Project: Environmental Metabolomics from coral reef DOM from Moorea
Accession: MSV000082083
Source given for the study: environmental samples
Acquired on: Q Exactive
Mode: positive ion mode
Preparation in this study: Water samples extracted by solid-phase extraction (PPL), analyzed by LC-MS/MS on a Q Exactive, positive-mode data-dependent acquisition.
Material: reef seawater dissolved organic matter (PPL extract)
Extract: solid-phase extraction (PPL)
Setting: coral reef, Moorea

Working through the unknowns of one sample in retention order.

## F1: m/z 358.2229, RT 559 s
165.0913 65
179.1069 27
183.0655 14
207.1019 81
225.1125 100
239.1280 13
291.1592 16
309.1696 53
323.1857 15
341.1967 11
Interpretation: No annotation.

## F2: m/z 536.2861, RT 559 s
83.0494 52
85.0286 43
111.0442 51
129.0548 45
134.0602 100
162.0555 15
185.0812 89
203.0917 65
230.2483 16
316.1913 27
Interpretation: Low-mass fragments fit 129.0548 C6H9O3+, 111.0442 C6H7O2+, 85.0286 C4H5O2+, 83.0494 C5H7O+.

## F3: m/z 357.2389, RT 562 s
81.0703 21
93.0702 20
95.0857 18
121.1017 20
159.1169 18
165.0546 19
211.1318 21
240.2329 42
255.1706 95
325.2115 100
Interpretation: Low-mass fragments fit 159.1169 C12H15+, 121.1017 C9H13+, 95.0857 C7H11+, 93.0702 C7H9+, 81.0703 C6H9+.

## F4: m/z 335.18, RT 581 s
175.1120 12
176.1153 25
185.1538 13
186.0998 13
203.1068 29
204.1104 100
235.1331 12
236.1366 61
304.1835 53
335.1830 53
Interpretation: No confident match or formula.

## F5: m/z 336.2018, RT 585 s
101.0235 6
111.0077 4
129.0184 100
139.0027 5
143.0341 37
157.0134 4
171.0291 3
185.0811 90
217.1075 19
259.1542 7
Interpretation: Low-mass fragments fit 101.0235 C4H5O3+.

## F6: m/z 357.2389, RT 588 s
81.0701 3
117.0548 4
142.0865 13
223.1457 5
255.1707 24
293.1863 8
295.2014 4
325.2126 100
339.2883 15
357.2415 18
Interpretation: Low-mass fragments fit 142.0865 C7H12NO2+.

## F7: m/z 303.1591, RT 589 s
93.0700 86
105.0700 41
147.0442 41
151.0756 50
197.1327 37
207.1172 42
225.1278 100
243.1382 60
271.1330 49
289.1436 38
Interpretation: Low-mass fragments fit 105.0700 C8H9+, 93.0700 C7H9+.

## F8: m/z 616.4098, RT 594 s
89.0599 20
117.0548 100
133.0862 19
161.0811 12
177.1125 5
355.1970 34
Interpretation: Low-mass fragments fit 161.0811 C7H13O4+, 133.0862 C6H13O3+, 117.0548 C5H9O3+, 89.0599 C4H9O2+. Possible markers: 133.0862 (polyethylene glycol unit), 89.0599 (polyethylene glycol unit).

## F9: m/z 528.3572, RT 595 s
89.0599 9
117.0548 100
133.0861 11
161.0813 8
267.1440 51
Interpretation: Low-mass fragments fit 161.0813 C7H13O4+, 133.0861 C6H13O3+, 117.0548 C5H9O3+, 89.0599 C4H9O2+.

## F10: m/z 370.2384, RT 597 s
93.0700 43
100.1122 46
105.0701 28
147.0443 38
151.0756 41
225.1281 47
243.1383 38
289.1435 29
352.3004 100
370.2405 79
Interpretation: Low-mass fragments fit 105.0701 C8H9+, 100.1122 C6H14N+, 93.0700 C7H9+.

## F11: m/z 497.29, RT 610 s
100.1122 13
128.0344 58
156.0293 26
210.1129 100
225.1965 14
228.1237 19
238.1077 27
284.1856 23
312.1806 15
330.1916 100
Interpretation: Low-mass fragments fit 128.0344 C5H6NO3+, 100.1122 C6H14N+.

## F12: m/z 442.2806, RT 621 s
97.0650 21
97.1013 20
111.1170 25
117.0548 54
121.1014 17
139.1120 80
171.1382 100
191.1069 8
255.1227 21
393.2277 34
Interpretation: Low-mass fragments fit 171.1382 C10H19O2+, 139.1120 C9H15O+, 121.1014 C9H13+, 117.0548 C5H9O3+, 111.1170 C8H15+, 97.1013 C7H13+, 97.0650 C6H9O+.

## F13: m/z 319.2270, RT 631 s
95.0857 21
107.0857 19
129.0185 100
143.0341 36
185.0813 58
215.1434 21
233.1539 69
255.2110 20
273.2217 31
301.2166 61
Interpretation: Low-mass fragments fit 107.0857 C8H11+, 95.0857 C7H11+.

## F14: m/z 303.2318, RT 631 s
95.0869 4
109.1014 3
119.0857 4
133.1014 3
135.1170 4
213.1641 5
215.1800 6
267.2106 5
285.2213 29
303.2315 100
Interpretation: Low-mass fragments fit 135.1170 C10H15+, 133.1014 C10H13+, 119.0857 C9H11+, 109.1014 C8H13+.

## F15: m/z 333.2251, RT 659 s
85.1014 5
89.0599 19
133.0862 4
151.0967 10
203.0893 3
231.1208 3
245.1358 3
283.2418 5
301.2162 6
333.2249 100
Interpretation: Low-mass fragments fit 151.0967 C6H15O4+, 133.0862 C6H13O3+, 89.0599 C4H9O2+, 85.1014 C6H13+. Possible markers: 133.0862 (polyethylene glycol unit), 89.0599 (polyethylene glycol unit).

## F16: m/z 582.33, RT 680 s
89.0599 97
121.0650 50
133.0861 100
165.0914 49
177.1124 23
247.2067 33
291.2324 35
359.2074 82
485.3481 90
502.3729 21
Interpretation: Low-mass fragments fit 133.0861 C6H13O3+, 121.0650 C8H9O+, 89.0599 C4H9O2+. Possible markers: 133.0861 (polyethylene glycol unit), 89.0599 (polyethylene glycol unit).

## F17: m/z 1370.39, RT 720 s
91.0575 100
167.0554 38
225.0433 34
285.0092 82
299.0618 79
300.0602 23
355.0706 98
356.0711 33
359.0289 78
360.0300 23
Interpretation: Likely siloxane background ion. Estimated probability 0.95.

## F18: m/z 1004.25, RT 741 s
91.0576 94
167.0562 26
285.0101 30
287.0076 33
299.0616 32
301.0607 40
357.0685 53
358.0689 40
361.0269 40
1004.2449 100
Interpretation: Unassigned.

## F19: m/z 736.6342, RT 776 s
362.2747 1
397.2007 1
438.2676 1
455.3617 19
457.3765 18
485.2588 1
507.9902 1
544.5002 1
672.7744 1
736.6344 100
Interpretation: Not annotated.
